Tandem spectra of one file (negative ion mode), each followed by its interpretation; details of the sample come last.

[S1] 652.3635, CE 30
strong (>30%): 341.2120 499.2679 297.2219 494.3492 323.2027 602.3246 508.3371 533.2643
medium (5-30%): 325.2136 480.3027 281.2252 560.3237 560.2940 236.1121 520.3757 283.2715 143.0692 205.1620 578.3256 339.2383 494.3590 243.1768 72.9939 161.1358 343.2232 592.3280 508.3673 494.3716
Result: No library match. Candidate ion formulas, none certain: C41H50NO6- 0.46. By mass alone: 72.9939 C2HO3-. tR 3.1 min.

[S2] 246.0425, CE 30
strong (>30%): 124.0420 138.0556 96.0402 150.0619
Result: The ion is C9H12NO5S-. A better scan would help confirm this. Much of the strong signal is not assigned to this ion. tR 3.1 min.

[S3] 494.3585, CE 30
strong (>30%): 494.3585 [C25H53NO6P- precursor]
weak (<5%): 405.2725 [C21H42O5P- (C4H11NO lost)] 168.0423 [C4H11NO4P-] 423.2810 297.2713 492.7843 255.2228
Result: Best ion formula, uncertain: C25H53NO6P-. May be an in-source fragment. tR 3.1 min.

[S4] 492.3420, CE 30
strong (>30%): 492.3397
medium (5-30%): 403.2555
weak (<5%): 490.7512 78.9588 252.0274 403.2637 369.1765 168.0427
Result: Best ion formula, uncertain: C25H51NO6P-. A better scan would help confirm this. tR 3.1 min.

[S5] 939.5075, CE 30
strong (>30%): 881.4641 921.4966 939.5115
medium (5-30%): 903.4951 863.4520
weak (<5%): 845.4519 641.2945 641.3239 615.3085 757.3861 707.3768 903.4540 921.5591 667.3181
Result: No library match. No formula scored well. Precursor loses H2O to 921.4966, 2 H2O to 903.4951. tR 3.1 min.

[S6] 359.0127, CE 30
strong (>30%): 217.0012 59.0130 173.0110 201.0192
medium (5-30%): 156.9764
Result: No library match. No formula scored well. By mass alone: 59.0130 C2H3O2-. tR 3.1 min.

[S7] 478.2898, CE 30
strong (>30%): 281.2464 [C18H33O2-]
medium (5-30%): 478.2878 [C23H45NO7P- precursor]
Result: Likely formula C23H46NO7P ([M-H]-, ion C23H45NO7P-). tR 3.1 min.

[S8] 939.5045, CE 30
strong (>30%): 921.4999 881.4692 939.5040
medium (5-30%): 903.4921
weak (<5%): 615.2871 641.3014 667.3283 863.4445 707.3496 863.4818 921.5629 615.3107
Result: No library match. No formula scored well. Precursor loses H2O to 921.4999, 2 H2O to 903.4921. tR 3.1 min.

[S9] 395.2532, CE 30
strong (>30%): 78.9593 [O3P-] 395.2537 [C19H40O6P- precursor] 274.9326
medium (5-30%): 145.0118 330.1425 114.0373 59.0155 [C2H3O2-] 215.1066
weak (<5%): 145.0735
Result: Best ion formula, uncertain: C19H40O6P-. A better scan would help confirm this. tR 3.1 min.

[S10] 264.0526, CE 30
strong (>30%): 82.0293 [C4H4NO-] 48.9764 [HOS-] 41.9996 [CNO-] 62.9913 [CH3OS-] 173.0327 104.0154 77.0101
medium (5-30%): 84.0449 [C4H6NO-] 60.9747 [CHOS-] 100.0037 [C3H2NO3-] 114.0516 72.0112 45.0360 [C2H5O-] 117.0222 45.0421 129.0372 [C6H9OS-] 117.0154 59.0131 [C2H3O2-] 58.0298 [C2H4NO-]
weak (<5%): 96.0444 [C5H6NO-] 43.0239
Result: Best ion formula, uncertain: C9H14NO6S-. Another ion of the same compound would help confirm this. tR 3.2 min.

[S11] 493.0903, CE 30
strong (>30%): 168.0666 [C8H10NO3-] 202.0531 [C8H12NO3S-] 138.0560 [C7H8NO2-]
medium (5-30%): 142.0321 [C6H8NOS-] 413.2466 457.2838 200.0603 [C5H14NO5S-] 432.3017 194.9392 404.2587 140.0073 78.9603 120.0442 [C7H6NO-]
weak (<5%): 395.2399 246.0430 59.0169
Result: Best ion formula, uncertain: C18H25N2O10S2-. tR 3.2 min.

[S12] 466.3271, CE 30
strong (>30%): 466.3303 [C23H49NO6P- precursor]
weak (<5%): 405.2750 [C21H42O5P- (C2H7NO lost)] 377.2449 [C19H38O5P- (C4H11NO lost)] 140.0108 [C2H7NO4P-] 78.9583 [O3P-] 168.0417 [C4H11NO4P-]
Result: Tentatively the lipid LPE O-18:0 (C23H50NO6P, [M-H]-). tR 3.2 min.

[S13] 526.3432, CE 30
strong (>30%): 466.3278 [C23H49NO6P- (C2H4O2 lost)]
medium (5-30%): 452.2747 [C21H43NO7P- (C4H10O lost)] 227.2000 [C14H27O2-]
weak (<5%): 452.3250
Result: Likely formula C23H50NO6P ([M+CH3COO]-, ion C25H53NO8P-). Another ion of the same compound would help confirm this. tR 3.2 min.

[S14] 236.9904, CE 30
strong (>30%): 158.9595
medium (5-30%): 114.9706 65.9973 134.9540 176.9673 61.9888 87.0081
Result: Reads as inorganic or metal-containing ion. tR 3.2 min.

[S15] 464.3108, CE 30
strong (>30%): 464.3120 [C23H47NO6P- precursor]
weak (<5%): 403.2589 [C21H40O5P- (C2H7NO lost)] 140.0110 [C2H7NO4P-] 78.9590 [O3P-]
Result: Probably LPE O-18:1, C23H48NO6P, as [M-H]-. tR 3.2 min.

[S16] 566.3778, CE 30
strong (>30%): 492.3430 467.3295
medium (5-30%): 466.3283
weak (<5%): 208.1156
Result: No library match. Candidate ion formulas, none certain: C30H52N3O7- 0.53. Top candidate: [M-H]- of C30H53N3O7. If C30H52N3O7-: fragments: 492.3430 C27H46N3O5-, 467.3295 C29H43N2O3-, 466.3283 C25H44N3O5-. tR 3.2 min.

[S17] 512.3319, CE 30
strong (>30%): 438.2955 [C21H45NO6P- (C3H6O2 lost)]
weak (<5%): 358.1798 59.0147 [C2H3O2-]
Result: Best ion formula, uncertain: C24H51NO8P-. Another ion of the same compound would help confirm this. tR 3.2 min.

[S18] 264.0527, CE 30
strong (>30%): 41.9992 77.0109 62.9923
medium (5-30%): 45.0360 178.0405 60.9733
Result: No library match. Candidate ion formulas, none certain: C9H14NO6S- 0.22. By mass alone: 45.0360 C2H5O-. tR 3.2 min.

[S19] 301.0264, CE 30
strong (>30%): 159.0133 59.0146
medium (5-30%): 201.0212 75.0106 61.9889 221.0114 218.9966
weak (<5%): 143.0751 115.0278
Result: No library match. Candidate ion formulas, none certain: C7H14N2O7PS- 0.20; C14H9N2O4S- 0.08. By mass alone: 59.0146 C2H3O2-. tR 3.2 min.

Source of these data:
Acquired on: ABI Sciex 6600 TripleTOF
Method: HILIC, negative mode
Run type: pooled QC
Run details: sample source: holobiont; material: Holobiont; chromatography: HILIC; ACQUITY UPLC BEH Amide (100 x 2.1mm,1.7um)
Dataset: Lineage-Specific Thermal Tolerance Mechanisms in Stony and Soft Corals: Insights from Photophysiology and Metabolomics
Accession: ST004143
